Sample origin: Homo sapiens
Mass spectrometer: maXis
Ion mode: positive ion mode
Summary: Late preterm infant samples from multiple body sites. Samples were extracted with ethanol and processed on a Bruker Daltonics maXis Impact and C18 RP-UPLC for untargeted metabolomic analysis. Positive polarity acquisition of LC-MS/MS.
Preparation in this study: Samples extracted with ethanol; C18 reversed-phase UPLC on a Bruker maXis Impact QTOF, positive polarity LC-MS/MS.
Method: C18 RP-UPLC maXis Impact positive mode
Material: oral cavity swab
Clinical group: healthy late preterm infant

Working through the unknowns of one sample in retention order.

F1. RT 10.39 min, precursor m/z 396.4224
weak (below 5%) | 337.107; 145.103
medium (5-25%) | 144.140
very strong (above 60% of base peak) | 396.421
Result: [M+H]+ of C26H53NO; probably N-octadecyloctanamide, CCCCCCCCCCCCCCCCCCNC(=O)CCCCCCC or a near isomer. This scan alone may not settle the call. Estimated probability 0.72.
Assigned peaks: 144.140: C8H18NO+ | 396.421: precursor
Structure candidates for C26H53NO [M+H]+, most likely first: N-octadecyloctanamide, CCCCCCCCCCCCCCCCCCNC(=O)CCCCCCC 0.72 | none of these 0.28

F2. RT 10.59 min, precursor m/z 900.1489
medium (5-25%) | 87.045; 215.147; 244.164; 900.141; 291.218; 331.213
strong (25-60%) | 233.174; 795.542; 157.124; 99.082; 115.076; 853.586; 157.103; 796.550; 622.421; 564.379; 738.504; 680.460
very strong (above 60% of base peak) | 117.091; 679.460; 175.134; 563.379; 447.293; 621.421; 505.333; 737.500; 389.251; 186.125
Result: By mass alone: 99.082 C6H11O+, 87.045 C4H7O2+.

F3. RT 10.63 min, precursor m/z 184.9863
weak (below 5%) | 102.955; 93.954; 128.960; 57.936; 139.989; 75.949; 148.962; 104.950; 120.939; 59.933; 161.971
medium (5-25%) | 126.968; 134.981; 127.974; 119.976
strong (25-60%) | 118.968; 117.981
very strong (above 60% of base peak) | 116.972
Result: Reads as inorganic or metal-containing ion. Estimated probability 0.80.
